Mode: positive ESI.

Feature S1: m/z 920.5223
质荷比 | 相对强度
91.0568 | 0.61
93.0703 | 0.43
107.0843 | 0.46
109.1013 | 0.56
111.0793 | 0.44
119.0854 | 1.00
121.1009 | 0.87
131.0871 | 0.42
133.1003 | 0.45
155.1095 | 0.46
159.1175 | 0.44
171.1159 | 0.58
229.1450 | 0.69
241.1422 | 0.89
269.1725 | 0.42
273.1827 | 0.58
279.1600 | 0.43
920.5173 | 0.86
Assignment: By mass alone: 119.0854 C9H11+, 109.1013 C8H13+, 93.0703 C7H9+. Retention 5.2 min.

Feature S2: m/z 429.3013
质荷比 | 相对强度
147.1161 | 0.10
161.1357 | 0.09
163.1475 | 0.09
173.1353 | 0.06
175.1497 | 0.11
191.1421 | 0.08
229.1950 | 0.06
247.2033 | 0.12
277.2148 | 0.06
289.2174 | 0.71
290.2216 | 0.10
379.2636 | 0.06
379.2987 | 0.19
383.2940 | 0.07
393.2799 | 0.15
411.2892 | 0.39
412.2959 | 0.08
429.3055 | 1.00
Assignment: Losses from the precursor: 2 H2O to 393.2799. Tentative formulas, best first: C25H42NaO4+ (score 0.21, explains 76%). Retention 5.3 min.

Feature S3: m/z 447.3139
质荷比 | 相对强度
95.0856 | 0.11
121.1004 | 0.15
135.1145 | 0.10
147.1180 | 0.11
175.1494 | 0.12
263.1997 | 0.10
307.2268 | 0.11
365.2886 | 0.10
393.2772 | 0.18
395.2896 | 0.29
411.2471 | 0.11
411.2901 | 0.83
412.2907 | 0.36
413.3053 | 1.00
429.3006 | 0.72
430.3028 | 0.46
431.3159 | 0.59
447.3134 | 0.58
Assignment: Fragment formulas: 429.3006 C27H41O4+, 411.2901 C27H39O3+, 307.2268 C19H31O3+, 95.0856 C7H11+. The ion is C27H43O5+. Retention 5.3 min.

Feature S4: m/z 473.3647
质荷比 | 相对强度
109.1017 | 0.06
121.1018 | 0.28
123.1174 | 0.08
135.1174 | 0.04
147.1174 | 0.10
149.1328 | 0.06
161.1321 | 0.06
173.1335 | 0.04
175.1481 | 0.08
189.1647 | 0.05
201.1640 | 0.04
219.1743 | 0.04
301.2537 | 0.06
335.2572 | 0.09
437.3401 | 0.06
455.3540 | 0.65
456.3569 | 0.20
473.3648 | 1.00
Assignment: Losses from the precursor: H2O to 455.3540. Likely formula C30H48O4 ([M+H]+, ion C30H49O4+). Estimated probability 0.84. Retention 5.3 min.

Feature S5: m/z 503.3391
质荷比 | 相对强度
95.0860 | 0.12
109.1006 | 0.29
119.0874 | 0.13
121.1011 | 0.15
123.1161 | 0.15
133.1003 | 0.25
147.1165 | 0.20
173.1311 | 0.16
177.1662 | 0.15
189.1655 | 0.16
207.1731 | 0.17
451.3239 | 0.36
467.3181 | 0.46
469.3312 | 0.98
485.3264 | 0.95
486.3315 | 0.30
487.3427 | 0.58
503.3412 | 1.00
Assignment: Losses from the precursor: 2 H2O to 467.3181. The ion is C30H47O6+. A better scan would help confirm this. Retention 5.3 min.

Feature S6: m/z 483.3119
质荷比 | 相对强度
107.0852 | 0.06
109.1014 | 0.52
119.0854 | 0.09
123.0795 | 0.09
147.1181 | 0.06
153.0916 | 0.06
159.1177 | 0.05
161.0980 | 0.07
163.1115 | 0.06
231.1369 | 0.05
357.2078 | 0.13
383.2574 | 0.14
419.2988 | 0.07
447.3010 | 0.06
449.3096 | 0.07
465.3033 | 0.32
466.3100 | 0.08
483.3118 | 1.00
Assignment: Losses from the precursor: H2O to 465.3033, CH2O2 + H2O to 419.2988. Tentative composition C30H43O5+. May be an in-source fragment. Estimated probability 0.80. Retention 5.4 min.

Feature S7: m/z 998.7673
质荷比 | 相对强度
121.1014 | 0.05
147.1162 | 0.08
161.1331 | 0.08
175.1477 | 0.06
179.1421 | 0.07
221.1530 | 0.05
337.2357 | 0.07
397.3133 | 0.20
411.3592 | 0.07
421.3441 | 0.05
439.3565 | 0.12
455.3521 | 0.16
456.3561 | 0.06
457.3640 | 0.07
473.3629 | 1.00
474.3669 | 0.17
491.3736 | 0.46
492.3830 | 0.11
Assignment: No annotation. Retention 5.4 min.

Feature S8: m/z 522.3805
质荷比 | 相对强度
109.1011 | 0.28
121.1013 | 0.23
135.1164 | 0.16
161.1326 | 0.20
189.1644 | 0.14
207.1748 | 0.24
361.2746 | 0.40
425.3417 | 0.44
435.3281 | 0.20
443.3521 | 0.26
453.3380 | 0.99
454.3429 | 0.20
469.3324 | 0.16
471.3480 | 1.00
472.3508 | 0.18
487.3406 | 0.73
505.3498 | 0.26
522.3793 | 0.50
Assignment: Fragment formulas: 487.3406 C30H47O5+, 425.3417 C29H45O2+, 361.2746 C23H37O3+. Likely formula C30H48O6 ([M+NH4]+, ion C30H52NO6+). Estimated probability 0.94. Retention 5.4 min.

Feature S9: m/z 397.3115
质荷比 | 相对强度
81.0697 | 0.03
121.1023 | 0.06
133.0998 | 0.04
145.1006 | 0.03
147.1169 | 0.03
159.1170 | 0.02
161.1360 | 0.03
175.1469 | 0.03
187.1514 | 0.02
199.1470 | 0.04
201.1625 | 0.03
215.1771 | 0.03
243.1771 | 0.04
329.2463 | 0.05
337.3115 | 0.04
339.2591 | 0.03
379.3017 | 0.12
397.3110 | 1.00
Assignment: Losses from the precursor: H2O to 379.3017. The ion is C27H41O2+. A better scan would help confirm this. Retention 5.4 min.

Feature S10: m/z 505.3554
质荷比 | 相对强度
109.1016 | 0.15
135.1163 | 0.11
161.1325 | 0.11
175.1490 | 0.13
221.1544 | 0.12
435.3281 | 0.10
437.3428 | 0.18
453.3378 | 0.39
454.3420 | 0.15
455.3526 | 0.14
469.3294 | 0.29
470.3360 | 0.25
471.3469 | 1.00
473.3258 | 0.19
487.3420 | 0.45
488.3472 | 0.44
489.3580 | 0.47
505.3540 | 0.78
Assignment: Tentative composition C30H49O6+. Retention 5.4 min.

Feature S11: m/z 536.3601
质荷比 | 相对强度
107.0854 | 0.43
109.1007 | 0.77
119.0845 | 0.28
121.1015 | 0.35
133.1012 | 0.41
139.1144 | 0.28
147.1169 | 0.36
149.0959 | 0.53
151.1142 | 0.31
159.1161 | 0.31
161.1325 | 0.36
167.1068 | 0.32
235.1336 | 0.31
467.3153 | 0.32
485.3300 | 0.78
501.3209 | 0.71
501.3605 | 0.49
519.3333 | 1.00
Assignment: Losses from the precursor: NH3 to 519.3333. The ion is C30H50NO7+. A better scan would help confirm this. Estimated probability 0.97. Retention 5.4 min.

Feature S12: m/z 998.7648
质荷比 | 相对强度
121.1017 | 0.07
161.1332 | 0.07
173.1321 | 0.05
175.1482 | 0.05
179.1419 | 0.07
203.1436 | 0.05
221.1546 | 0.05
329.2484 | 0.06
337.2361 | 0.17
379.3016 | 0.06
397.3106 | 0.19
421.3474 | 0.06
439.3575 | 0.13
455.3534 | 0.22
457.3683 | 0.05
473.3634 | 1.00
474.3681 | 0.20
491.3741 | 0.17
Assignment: Unknown. Retention 5.5 min.

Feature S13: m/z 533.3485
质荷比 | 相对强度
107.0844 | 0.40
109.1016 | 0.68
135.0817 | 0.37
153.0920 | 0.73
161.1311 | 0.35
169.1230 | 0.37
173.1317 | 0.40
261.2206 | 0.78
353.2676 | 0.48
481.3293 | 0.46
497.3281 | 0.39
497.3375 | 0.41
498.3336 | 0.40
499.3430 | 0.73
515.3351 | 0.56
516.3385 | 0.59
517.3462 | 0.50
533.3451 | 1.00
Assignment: Losses from the precursor: 2 H2O to 497.3281. By mass alone: 135.0817 C9H11O+, 109.1016 C8H13+. Tentative formulas, best first: C29H50NaO7+ (score 0.24, explains 85%). Retention 5.5 min.

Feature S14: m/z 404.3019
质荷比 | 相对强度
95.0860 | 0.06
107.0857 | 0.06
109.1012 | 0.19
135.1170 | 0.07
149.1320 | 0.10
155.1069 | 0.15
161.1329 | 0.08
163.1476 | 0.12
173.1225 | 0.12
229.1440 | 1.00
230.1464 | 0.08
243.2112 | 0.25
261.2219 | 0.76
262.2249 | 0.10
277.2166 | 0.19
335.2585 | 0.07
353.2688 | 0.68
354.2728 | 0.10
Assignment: Likely formula C21H38O6 ([M+NH4]+, ion C21H42NO6+). Estimated probability 0.88. Retention 5.5 min.

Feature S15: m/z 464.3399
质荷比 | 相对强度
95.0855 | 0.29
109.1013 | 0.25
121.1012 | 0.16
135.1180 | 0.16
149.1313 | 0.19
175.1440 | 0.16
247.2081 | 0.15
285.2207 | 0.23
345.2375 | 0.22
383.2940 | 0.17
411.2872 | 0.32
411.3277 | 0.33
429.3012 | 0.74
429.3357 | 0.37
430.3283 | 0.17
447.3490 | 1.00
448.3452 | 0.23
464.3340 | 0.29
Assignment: Fragment formulas: 429.3012 C27H41O4+, 109.1013 C8H13+, 95.0855 C7H11+. Tentative composition C27H46NO5+. Retention 5.5 min.

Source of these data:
Source given for the study: eudicotyledons
Instrument: Maxis II q-TOF
Preparation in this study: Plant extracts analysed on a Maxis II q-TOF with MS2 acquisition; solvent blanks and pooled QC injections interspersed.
Dataset: Various plant parts
Keywords: Euphorbia, LC-MS
